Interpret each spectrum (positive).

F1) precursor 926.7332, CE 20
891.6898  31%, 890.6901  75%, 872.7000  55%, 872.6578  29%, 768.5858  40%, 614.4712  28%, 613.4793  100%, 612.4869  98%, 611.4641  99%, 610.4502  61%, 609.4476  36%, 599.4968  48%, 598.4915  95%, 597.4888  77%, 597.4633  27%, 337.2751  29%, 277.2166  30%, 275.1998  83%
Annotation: Composition C57H98NO8+; not identified further. Likely class: Glycerolipids. The selected precursor is its M+2 isotope peak. Estimated probability 0.94. Eluted at 5.5 min.

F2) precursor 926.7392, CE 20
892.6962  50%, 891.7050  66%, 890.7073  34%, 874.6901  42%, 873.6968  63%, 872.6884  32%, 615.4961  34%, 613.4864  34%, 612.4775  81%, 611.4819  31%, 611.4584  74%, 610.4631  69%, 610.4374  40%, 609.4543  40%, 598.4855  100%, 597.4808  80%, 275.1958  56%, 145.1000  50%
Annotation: Best ion formula, uncertain: C57H98NO8+. The selected precursor is its M+2 isotope peak. Estimated probability 0.82. Eluted at 5.4 min.

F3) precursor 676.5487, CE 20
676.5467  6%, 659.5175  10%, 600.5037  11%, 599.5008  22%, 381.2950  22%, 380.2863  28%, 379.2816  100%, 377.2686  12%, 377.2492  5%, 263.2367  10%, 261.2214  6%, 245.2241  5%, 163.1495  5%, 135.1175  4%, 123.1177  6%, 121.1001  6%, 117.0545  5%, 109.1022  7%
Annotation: Composition C41H74NO6+; not identified further. Eluted at 5.4 min.

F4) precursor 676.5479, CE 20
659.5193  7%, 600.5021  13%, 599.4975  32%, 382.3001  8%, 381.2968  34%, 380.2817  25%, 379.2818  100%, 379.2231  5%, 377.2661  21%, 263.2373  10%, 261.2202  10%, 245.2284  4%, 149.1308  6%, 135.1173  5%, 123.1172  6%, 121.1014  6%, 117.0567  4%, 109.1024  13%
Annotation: Best ion formula, uncertain: C41H74NO6+. This scan alone may not settle the call. Eluted at 5.5 min.

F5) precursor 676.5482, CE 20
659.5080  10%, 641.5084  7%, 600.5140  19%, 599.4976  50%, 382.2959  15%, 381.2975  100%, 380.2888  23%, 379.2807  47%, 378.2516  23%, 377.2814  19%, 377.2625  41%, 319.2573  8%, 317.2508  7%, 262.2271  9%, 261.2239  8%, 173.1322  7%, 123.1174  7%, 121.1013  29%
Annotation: Best ion formula, uncertain: C41H74NO6+. This scan alone may not settle the call. Eluted at 5.5 min.

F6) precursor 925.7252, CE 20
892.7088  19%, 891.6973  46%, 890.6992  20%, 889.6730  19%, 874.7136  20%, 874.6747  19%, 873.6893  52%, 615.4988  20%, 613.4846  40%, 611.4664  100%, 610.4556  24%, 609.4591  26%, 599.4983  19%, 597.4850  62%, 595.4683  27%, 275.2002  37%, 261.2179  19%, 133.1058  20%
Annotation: Composition C57H98NO8+; not identified further. Likely class: Glycerolipids. The selected precursor is its M+1 isotope peak. Estimated probability 0.95. Eluted at 5.4 min.

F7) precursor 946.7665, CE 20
910.7255  28%, 902.3528  44%, 894.7278  49%, 893.7179  36% <C57H97O7+ (2 H2O + NH3 lost)>, 892.7039  57%, 771.5855  24%, 613.4620  43%, 611.4584  25%, 602.5071  71%, 601.5279  36%, 601.4949  45%, 600.5161  51%, 600.4741  28%, 599.4998  100% <C39H67O4+>, 491.3774  52%, 273.1749  30%, 137.0949  27%, 109.0998  26%
Annotation: Best ion formula, uncertain: C57H104NO9+. This scan alone may not settle the call. Estimated probability 0.78. Eluted at 5.4 min.

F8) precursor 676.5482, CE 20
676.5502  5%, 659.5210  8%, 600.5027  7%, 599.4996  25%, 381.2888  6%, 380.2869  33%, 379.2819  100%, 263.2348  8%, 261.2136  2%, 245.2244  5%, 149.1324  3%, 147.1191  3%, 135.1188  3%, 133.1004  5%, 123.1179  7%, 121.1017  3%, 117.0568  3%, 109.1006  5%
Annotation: Best ion formula, uncertain: C41H74NO6+. This scan alone may not settle the call. Eluted at 5.4 min.

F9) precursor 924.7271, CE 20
891.6894  37%, 890.6881  37% <C56H92NO7+ (CH6O lost)>, 889.6849  43%, 873.6975  35%, 871.6828  23% <C57H91O6+ (2 H2O + NH3 lost)>, 807.6207  22% <C51H83O7+ (C6H15NO lost)>, 613.4799  27% <C39H65O5+>, 612.4871  23% <C35H66NO7+>, 611.4624  100%, 610.4507  30% <C38H60NO5+>, 609.4593  36%, 609.4349  22% <C35H61O8+>, 599.5013  16%, 598.4951  41%, 597.4860  91% <C39H65O4+>, 595.4691  29% <C39H63O4+>, 275.2018  59% <C18H27O2+>, 261.2206  17% <C18H29O+>
Annotation: Composition C57H98NO8+; not identified further. Likely class: Glycerolipids. Estimated probability 0.97. Eluted at 5.4 min.

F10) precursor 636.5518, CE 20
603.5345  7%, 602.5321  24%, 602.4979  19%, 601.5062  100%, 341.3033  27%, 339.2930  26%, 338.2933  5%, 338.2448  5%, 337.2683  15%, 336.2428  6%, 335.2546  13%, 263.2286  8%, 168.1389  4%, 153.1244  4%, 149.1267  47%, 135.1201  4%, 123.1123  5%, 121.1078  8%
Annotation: Best ion formula, uncertain: C39H74NO5+. Eluted at 5.5 min.

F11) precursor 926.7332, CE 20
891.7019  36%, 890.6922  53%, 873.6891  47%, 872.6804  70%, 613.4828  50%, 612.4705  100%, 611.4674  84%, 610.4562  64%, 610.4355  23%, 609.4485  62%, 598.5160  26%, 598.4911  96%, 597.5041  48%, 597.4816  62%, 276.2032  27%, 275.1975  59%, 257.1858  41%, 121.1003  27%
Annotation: Best ion formula, uncertain: C57H100NO8+. This scan alone may not settle the call. Eluted at 5.5 min.

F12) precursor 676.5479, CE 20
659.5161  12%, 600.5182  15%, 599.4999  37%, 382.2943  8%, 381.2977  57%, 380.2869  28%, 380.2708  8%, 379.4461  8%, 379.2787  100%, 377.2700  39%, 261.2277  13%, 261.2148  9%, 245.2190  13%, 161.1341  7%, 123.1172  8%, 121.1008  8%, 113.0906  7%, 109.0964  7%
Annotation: Composition C41H74NO6+; not identified further. This scan alone may not settle the call. Eluted at 5.5 min.

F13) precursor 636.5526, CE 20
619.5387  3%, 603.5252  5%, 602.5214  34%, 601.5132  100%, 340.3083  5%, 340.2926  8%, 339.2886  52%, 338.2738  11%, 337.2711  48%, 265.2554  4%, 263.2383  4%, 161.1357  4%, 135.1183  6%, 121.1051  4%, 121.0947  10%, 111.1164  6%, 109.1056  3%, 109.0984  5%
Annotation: Composition C39H74NO5+; not identified further. This scan alone may not settle the call. Eluted at 5.4 min.

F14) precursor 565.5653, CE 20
565.5637  21% <precursor>, 328.3409  3%, 327.3390  14% <C20H43N2O+>, 327.3047  2%, 311.3168  28%, 310.3509  5%, 310.3124  100% <C20H40NO+>, 310.2651  2%, 309.3372  8%, 309.3218  15%, 300.3113  5%, 299.3191  6%, 299.2999  11%, 283.2876  6%, 283.2720  7%, 282.2784  79% <C18H36NO+>, 281.2909  49%, 281.2629  2%
Annotation: [M+H]+ of C36H72N2O2; probably N-[2-(hexadecanoylamino)ethyl]octadecanamide, CCCCCCCCCCCCCCCCCC(=O)NCCNC(=O)CCCCCCCCCCCCCCC or a near isomer. Estimated probability 0.72. Eluted at 5.4 min.
Candidates for C36H72N2O2 [M+H]+, with the chance of each: N-[2-(hexadecanoylamino)ethyl]octadecanamide, CCCCCCCCCCCCCCCCCC(=O)NCCNC(=O)CCCCCCCCCCCCCCC 0.72; something else 0.28

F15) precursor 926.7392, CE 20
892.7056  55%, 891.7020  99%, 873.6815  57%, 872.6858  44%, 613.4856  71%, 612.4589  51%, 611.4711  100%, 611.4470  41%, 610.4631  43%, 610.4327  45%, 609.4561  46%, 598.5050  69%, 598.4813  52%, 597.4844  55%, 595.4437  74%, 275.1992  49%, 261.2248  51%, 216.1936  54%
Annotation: Best ion formula, uncertain: C57H98NO8+. Likely class: Glycerolipids. The selected precursor is its M+2 isotope peak. Estimated probability 0.88. Eluted at 5.4 min.

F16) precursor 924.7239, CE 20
924.7161  29%, 891.6918  15%, 890.6794  28%, 889.6899  32% <C57H93O7+ (H2O + NH3 lost)>, 889.6517  14%, 872.6813  26% <C56H90NO6+ (CH8O2 lost)>, 871.6699  25%, 612.4753  29%, 611.4609  100%, 610.4468  22%, 609.4684  24%, 609.4428  57%, 598.5164  16%, 598.4782  29%, 597.4855  69% <C39H65O4+>, 337.2788  12%, 275.2010  45% <C18H27O2+>, 259.2031  12%
Annotation: Composition C57H98NO8+; not identified further. Likely class: Glycerolipids. This scan alone may not settle the call. Estimated probability 0.95. Eluted at 5.5 min.

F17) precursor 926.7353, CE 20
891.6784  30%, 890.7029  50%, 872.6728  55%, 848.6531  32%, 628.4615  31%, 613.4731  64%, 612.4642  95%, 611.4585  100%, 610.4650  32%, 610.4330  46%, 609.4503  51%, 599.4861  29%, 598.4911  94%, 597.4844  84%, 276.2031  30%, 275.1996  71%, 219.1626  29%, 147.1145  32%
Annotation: Best ion formula, uncertain: C57H98NO8+. Likely class: Glycerolipids. The selected precursor is its M+2 isotope peak. Estimated probability 0.88. Eluted at 5.5 min.

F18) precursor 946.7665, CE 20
894.7024  28%, 893.7195  41% <C57H97O7+ (2 H2O + NH3 lost)>, 892.7067  47%, 635.5607  61% <C40H75O5+>, 631.4837  100%, 615.4902  26%, 613.4733  49%, 611.4598  20%, 600.4798  16% <C34H66NO7+>, 599.5151  37%, 599.4919  42% <C35H67O7+>, 533.4203  17% <C33H57O5+>, 531.4048  46% <C33H55O5+>, 492.3744  25%, 491.3843  30%, 491.3631  51%, 261.2329  18%, 177.1227  20%
Annotation: Best ion formula, uncertain: C57H104NO9+. This scan alone may not settle the call. Estimated probability 0.78. Eluted at 5.4 min.

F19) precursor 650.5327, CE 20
573.4771  26%, 378.2756  41%, 377.2670  100% <C23H37O4+>, 356.3204  7%, 356.2806  14% <C20H38NO4+>, 355.2835  39% <C21H39O4+>, 313.2576  24%, 261.2283  19%, 244.2142  10%, 239.2339  13%, 173.1488  7%, 163.1536  9%, 137.1122  7%, 135.1128  7%, 121.1065  7%, 121.0954  9%, 109.1024  7% <C8H13+>, 107.0903  10%
Annotation: Best ion formula, uncertain: C39H72NO6+. Likely class: Glycerolipids. Estimated probability 0.85. Eluted at 5.4 min.

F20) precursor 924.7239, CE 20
924.7151  14%, 891.7002  17%, 890.6965  13%, 889.6800  27%, 872.6866  15%, 871.6779  26% <C57H91O6+ (2 H2O + NH3 lost)>, 613.4851  10% <C39H65O5+>, 612.4681  33%, 611.4633  100%, 610.4465  31% <C38H60NO5+>, 609.4490  54% <C39H61O5+>, 598.5035  17% <C35H68NO6+>, 598.4811  15%, 597.4851  77% <C39H65O4+>, 275.1997  43% <C18H27O2+>, 275.1875  13% <C14H27O5+>, 257.1935  11%, 133.0983  11%
Annotation: Composition C57H98NO8+; not identified further. Likely class: Glycerolipids. Estimated probability 0.95. Eluted at 5.5 min.

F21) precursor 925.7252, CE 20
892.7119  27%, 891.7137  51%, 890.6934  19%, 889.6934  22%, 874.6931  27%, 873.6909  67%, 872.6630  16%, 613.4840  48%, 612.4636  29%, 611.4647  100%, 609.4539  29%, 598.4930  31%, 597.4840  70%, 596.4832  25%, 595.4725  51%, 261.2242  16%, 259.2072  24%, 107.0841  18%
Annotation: Composition C57H98NO8+; not identified further. Likely class: Glycerolipids. The selected precursor is its M+1 isotope peak. Estimated probability 0.94. Eluted at 5.4 min.

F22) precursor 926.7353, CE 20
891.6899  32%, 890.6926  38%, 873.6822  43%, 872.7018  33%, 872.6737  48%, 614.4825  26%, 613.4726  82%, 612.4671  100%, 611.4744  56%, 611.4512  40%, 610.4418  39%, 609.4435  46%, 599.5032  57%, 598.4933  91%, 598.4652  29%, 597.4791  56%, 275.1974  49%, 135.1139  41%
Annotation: Composition C57H98NO8+; not identified further. Likely class: Glycerolipids. The selected precursor is its M+2 isotope peak. Estimated probability 0.92. Eluted at 5.5 min.

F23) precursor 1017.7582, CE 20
1001.7200  5%, 873.1054  6%, 600.5081  38%, 599.4994  100%, 599.4341  7%, 599.2439  3%, 598.4962  40% <C35H69NO4P+>, 598.4682  19%, 598.4247  4%, 597.4850  82%, 597.4013  4%, 307.2798  18%, 306.2790  98% <C20H36NO+>, 306.2534  11%, 306.2350  7%, 305.2647  22%, 304.2641  79% <C20H34NO+>, 263.2282  4%
Annotation: C59H106N2O9P+; most likely C59H102NO9P as [M+NH4]+. No structure assigned. Estimated probability 0.73. Eluted at 5.4 min.
Candidates for C59H102NO9P [M+NH4]+, with the chance of each: CCC=CCC=CCC=CCCCCCCCC(=O)OCC(COP(=O)(O)OCCNC(=O)CCCCCCCC=CCC=CCCCCC)OC(=O)CCCCCCCC=CCC=CCCCCC 0.23; something else 0.77

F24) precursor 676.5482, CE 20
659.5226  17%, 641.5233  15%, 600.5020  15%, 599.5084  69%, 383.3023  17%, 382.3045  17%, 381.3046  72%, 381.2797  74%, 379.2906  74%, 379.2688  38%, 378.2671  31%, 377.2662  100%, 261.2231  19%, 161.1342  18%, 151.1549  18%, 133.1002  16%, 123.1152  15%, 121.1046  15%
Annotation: Composition C41H74NO6+; not identified further. This scan alone may not settle the call. Eluted at 5.5 min.

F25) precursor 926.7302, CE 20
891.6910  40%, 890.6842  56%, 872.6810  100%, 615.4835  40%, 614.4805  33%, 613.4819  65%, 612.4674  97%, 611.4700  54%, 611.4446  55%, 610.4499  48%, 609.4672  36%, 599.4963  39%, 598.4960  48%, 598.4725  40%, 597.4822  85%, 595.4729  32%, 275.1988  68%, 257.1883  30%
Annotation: Composition C57H98NO8+; not identified further. Likely class: Glycerolipids. The selected precursor is its M+2 isotope peak. Estimated probability 0.93. Eluted at 5.5 min.

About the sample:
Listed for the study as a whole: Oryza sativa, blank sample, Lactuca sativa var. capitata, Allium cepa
Instrument: Waters Xevo G2 Q-Tof
Sample metadata: cultivar: Misuzu; bio material: MAFF:JP28856; tissue: seed; organism: Glycine max; biomaterial provider: NARO Genebank
Study: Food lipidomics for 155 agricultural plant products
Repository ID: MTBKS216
